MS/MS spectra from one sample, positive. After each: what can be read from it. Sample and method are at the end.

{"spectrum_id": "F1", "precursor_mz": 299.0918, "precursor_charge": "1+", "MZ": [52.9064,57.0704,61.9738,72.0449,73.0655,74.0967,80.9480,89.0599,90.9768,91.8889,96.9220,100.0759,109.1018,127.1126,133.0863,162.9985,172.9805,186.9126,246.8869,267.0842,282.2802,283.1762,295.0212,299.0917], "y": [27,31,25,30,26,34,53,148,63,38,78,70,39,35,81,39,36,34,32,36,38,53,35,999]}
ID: By mass alone: 133.0863 C6H13O3+, 100.0759 C5H10NO+, 89.0599 C4H9O2+, 74.0967 C4H12N+, 72.0449 C3H6NO+, 57.0704 C4H9+. Possible markers: 133.0863 (polyethylene glycol unit), 89.0599 (polyethylene glycol unit). Formula: undetermined. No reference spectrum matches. Retention 313 s.

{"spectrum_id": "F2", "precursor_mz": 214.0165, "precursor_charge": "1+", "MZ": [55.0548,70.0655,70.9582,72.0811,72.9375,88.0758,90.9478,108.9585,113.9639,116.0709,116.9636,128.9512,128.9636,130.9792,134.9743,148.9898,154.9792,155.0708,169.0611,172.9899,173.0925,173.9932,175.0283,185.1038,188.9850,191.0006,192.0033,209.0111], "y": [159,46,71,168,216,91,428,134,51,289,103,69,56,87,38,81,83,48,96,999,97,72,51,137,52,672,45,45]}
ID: Likely iron adduct ion: FeC7H12NO3+. Confidence 0.85. Retention 28 s.

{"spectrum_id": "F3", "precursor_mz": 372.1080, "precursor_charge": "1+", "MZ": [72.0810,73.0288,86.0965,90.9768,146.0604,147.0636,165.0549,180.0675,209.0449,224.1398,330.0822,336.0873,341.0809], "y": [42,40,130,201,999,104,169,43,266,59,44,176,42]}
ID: Mass differences fit 2 H2O to 336.0873. Candidate ion formulas, none certain: C19H18NO7+ (66% of fragment height). Under C19H18NO7+: main product ions: 336.0873 C19H14NO5+, 209.0449 C10H9O5+, 165.0549 C9H9O3+, 146.0604 C9H8NO+, 73.0288 C3H5O2+, 72.0810 C4H10N+. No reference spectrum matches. Retention 151 s.

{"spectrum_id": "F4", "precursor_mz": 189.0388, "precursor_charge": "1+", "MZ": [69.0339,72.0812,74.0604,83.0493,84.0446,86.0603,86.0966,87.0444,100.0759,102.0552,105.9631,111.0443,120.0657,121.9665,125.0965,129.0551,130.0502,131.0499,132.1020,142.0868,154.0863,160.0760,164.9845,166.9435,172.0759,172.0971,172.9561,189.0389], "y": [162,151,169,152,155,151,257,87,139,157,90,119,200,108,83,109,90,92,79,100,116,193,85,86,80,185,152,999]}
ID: By mass alone: 129.0551 C6H9O3+, 111.0443 C6H7O2+, 87.0444 C4H7O2+, 84.0446 C4H6NO+, 83.0493 C5H7O+, 69.0339 C4H5O+. Possible markers: 84.0446 (glutamate or glutamine fragment). Formula: undetermined. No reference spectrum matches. Retention 30 s.

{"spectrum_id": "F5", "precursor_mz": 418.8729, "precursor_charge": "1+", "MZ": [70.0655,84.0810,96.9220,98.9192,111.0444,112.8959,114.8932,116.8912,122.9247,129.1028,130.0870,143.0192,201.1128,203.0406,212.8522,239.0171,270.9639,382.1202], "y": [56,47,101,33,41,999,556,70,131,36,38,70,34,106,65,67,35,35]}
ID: Reads as inorganic or metal-containing ion. Confidence 0.80. Retention 14 s.

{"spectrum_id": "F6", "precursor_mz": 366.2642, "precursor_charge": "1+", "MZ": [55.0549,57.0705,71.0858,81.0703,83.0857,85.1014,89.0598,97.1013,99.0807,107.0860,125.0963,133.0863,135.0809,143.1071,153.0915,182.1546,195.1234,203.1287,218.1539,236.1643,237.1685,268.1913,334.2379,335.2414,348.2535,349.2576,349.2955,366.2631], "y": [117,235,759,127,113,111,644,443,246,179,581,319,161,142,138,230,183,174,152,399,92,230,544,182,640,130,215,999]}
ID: Likely formula C21H35NO4 ([M+H]+, ion C21H36NO4+). Confidence 0.82. Retention 345 s.
Assigned peaks: 366.2631 precursor | 348.2535 C21H34NO3+ (H2O lost) | 334.2379 C20H32NO3+ (CH4O lost) | 268.1913 C15H26NO3+ (C6H10O lost) | 236.1643 C14H22NO2+ | 218.1539 C14H20NO+ | 203.1287 C10H19O4+ | 182.1546 C11H20NO+ | 153.0915 C9H13O2+ | 143.1071 C8H15O2+ | 135.0809 C9H11O+ | 125.0963 C8H13O+ | 107.0860 C8H11+ | 99.0807 C6H11O+ | 97.1013 C7H13+ | 85.1014 C6H13+ | 83.0857 C6H11+ | 81.0703 C6H9+ | 71.0858 C5H11+ | 57.0705 C4H9+ | 55.0549 C4H7+

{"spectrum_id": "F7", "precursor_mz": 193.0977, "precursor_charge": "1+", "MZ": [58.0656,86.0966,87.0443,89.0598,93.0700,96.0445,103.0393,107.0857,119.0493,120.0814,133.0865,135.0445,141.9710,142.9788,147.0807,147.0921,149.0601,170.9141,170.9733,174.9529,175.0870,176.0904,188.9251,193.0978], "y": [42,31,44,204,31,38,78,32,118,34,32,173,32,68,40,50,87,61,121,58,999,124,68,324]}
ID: Best ion formula, uncertain: C10H13N2O2+. Confidence 0.66. Retention 30 s.
Assigned peaks: 193.0978 precursor | 175.0870 C10H11N2O+ (H2O lost) | 149.0601 C9H9O2+ (CH4N2 lost) | 147.0921 C9H11N2+ (CH2O2 lost) | 135.0445 C8H7O2+ (C2H6N2 lost) | 119.0493 C8H7O+ (C2H6N2O lost) | 87.0443 C4H7O2+ | 58.0656 C3H8N+

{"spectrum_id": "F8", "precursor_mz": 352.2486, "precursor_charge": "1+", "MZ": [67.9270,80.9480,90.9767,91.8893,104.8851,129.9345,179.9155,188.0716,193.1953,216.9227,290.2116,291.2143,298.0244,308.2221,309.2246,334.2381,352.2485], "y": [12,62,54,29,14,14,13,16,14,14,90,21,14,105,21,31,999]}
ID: Composition C20H34NO4+; not identified further. Retention 207 s.

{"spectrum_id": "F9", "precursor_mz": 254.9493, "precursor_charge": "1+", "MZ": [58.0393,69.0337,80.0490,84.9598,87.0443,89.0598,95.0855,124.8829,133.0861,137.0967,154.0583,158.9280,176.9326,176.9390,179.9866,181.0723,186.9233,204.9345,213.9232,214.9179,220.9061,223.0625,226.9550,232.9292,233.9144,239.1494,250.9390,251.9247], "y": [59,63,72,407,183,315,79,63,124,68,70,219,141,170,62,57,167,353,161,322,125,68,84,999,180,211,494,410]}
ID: Reads as inorganic or metal-containing ion. Confidence 0.80. Retention 509 s.

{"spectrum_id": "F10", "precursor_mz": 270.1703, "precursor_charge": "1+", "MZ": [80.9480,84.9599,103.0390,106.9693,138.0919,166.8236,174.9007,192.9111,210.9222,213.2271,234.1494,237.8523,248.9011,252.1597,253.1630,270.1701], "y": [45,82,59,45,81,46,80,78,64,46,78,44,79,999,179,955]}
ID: Best ion formula, uncertain: C14H24NO4+. This scan alone may not settle the call. Confidence 0.84. Retention 174 s.
Assigned peaks: 270.1701 precursor | 252.1597 C14H22NO3+ (H2O lost) | 234.1494 C14H20NO2+ (2 H2O lost) | 138.0919 C8H12NO+ | 103.0390 C4H7O3+

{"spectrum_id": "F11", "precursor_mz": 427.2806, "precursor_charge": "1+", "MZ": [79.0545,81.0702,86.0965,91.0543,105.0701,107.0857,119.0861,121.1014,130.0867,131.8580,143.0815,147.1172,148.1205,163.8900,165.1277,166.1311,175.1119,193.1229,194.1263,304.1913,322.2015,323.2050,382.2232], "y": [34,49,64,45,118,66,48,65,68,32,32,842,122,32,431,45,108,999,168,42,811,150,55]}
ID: Likely formula C22H35NO6 ([M+NH4]+, ion C22H39N2O6+). Confidence 0.83. Retention 198 s.
Assigned peaks: 382.2232 C20H32NO6+ (C2H7N lost) | 322.2015 C18H28NO4+ | 193.1229 C12H17O2+ | 175.1119 C12H15O+ | 165.1277 C11H17O+ | 147.1172 C11H15+ | 130.0867 C6H12NO2+ | 121.1014 C9H13+ | 119.0861 C9H11+ | 107.0857 C8H11+ | 105.0701 C8H9+ | 91.0543 C7H7+ | 86.0965 C5H12N+ | 81.0702 C6H9+

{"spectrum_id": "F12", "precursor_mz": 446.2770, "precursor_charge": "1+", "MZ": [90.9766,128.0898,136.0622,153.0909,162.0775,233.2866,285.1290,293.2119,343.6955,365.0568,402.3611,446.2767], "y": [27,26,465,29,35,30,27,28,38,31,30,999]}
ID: By mass alone: 162.0775 C7H8N5+, 136.0622 C5H6N5+. Possible markers: 136.0622 (protonated adenine). Candidate ion formulas, none certain: C23H36N5O4+ (50% of fragment height). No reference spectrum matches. Retention 211 s.

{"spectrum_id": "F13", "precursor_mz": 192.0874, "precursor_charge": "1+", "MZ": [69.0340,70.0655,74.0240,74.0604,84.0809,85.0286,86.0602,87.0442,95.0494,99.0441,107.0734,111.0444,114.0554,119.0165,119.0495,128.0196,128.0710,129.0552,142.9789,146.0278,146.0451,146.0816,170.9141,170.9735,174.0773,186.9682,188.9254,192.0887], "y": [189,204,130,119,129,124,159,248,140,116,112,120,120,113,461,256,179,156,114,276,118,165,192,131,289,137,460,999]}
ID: Mass differences fit H2O to 174.0773, CH2O2 to 146.0816, C2H6O to 146.0451, CH2O2 + H2O to 128.0710. By mass alone: 174.0773 C8H8N5+, 146.0816 C6H12NO3+, 146.0451 C5H8NO4+, 129.0552 C6H9O3+, 128.0710 C6H10NO2+, 114.0554 C5H8NO2+, 99.0441 C5H7O2+, 87.0442 C4H7O2+, 86.0602 C4H8NO+, 85.0286 C4H5O2+, 84.0809 C5H10N+, 74.0604 C3H8NO+, 74.0240 C2H4NO2+, 70.0655 C4H8N+, 69.0340 C4H5O+. Possible markers: 84.0809 (lysine or pipecolate immonium), 70.0655 (proline immonium). Formula: undetermined. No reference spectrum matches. Retention 18 s.

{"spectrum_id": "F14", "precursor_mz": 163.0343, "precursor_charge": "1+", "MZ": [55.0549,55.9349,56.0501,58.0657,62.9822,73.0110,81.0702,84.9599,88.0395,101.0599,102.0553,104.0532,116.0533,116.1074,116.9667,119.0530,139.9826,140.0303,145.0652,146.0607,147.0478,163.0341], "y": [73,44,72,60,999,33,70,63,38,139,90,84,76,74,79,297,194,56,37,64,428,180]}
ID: Formula: undetermined. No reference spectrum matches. Retention 28 s.

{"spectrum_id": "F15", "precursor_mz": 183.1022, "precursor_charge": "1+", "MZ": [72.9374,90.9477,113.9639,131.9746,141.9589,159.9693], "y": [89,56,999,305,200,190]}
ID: Reads as inorganic or metal-containing ion. Confidence 0.80. Retention 143 s.

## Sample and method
Organism or sample type: Homo sapiens
Acquired on: Q Exactive
Preparation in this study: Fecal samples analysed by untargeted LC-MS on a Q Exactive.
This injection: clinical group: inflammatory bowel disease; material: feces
Data set: IBD Stool Samples Metabolomics
